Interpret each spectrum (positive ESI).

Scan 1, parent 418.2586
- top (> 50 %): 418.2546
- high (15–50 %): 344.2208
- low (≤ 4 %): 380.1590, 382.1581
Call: Ion C24H36NO5+, likely [M+H]+ of C24H35NO5; structure open. Elutes at 5.7 min.
Possible structures for C24H35NO5 [M+H]+ (probability): 8-acetylheterophyllisine, CCN1CC2(C)CCC(OC)C34C5CC6CCC(OC(C)=O)(C(CC23)C14)C5C(=O)O6 (0.37); something else (0.63)
Peak assignments: m/z 418.2546 C24H36NO5+ (precursor); m/z 344.2208 C21H30NO3+ (C3H6O2 lost)

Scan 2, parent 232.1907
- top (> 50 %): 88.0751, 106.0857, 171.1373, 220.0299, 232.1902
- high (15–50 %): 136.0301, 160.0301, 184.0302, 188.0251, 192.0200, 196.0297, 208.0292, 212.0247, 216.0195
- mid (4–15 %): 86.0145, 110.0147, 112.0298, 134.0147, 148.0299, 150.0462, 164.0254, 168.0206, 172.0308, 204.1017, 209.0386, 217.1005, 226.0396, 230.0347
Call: Ion C12H26NO3+, likely [M+H]+ of C12H25NO3; structure open. Elutes at 5.7 min.

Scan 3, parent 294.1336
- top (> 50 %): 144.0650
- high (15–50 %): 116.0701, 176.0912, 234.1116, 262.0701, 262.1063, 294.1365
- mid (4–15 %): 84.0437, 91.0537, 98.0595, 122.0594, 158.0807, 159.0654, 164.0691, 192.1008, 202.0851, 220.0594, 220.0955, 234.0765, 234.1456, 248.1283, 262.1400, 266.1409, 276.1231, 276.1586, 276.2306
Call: Tentatively dimethyl 2-[(2-phenylacetyl)amino]pentanedioate, COC(=O)CCC(NC(=O)Cc1ccccc1)C(=O)OC (C15H19NO5, [M+H]+). Class: Carboxylic acids and derivatives. Elutes at 5.7 min.
Possible structures for C15H19NO5 [M+H]+ (probability): dimethyl 2-[(2-phenylacetyl)amino]pentanedioate, COC(=O)CCC(NC(=O)Cc1ccccc1)C(=O)OC (0.53); 2-(3-phenylpropanoylamino)hexanedioic acid, O=C(O)CCCC(NC(=O)CCc1ccccc1)C(=O)O (0.09); something else (0.38)
Peak assignments: m/z 262.1063 C14H16NO4+ (CH4O lost); m/z 234.1116 C13H16NO3+ (C2H4O2 lost); m/z 220.0955 C12H14NO3+ (C3H6O2 lost); m/z 220.0594 C11H10NO4+ (C4H10O lost); m/z 202.0851 C12H12NO2+ (C3H8O3 lost); m/z 192.1008 C11H14NO2+; m/z 176.0912 C7H14NO4+; m/z 164.0691 C9H10NO2+; m/z 159.0654 C7H11O4+; m/z 158.0807 C7H12NO3+; m/z 144.0650 C6H10NO3+; m/z 122.0594 C7H8NO+; m/z 116.0701 C5H10NO2+; m/z 98.0595 C5H8NO+; m/z 91.0537 C7H7+; m/z 84.0437 C4H6NO+

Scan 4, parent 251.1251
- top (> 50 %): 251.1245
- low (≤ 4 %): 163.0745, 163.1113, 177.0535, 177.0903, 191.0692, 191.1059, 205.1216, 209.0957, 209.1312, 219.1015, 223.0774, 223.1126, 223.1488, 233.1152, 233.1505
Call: Ion C12H20NaO4+, likely [M+Na]+ of C12H20O4; structure open. Elutes at 5.7 min.

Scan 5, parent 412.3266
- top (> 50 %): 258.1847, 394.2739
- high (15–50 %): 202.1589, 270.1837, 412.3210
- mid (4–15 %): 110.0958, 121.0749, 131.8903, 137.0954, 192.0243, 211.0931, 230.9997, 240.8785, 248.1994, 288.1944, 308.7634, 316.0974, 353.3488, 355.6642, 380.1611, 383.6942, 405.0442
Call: Ion formula probably C20H46NO7+. This scan alone may not settle the call. Elutes at 5.8 min.

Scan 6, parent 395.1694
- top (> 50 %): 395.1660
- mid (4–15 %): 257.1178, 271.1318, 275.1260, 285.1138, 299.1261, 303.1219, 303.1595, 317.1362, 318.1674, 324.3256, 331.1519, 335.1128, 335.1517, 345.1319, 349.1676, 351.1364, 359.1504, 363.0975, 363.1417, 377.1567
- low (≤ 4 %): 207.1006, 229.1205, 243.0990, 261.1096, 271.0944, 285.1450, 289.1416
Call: Ion C20H27O8+, likely [M+H]+ of C20H26O8; structure open. Elutes at 5.9 min.

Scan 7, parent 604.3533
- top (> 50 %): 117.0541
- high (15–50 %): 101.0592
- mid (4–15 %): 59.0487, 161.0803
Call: Ion formula probably C26H54NO14+. Elutes at 5.9 min.
Peak assignments: m/z 161.0803 C7H13O4+; m/z 117.0541 C5H9O3+; m/z 101.0592 C5H9O2+; m/z 59.0487 C3H7O+

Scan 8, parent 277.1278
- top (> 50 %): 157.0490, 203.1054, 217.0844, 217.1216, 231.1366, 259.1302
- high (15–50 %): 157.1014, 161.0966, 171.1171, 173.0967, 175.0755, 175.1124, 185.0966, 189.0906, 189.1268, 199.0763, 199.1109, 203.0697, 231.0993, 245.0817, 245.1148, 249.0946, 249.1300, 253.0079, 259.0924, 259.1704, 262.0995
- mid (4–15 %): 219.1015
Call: Ion formula probably C12H21O7+. This scan alone may not settle the call. Elutes at 6.1 min.

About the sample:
Source given for the study: environmental samples
Acquired on: LTQ Orbitrap Elite
Run details: setting: surf zone; site: Border Field; latitude and longitude as deposited: 32.54 N, 117.13 W; material: seawater or river water; method: LC-MS/MS positive mode, LTQ Orbitrap Elite; extract: PPL solid-phase extraction
Project: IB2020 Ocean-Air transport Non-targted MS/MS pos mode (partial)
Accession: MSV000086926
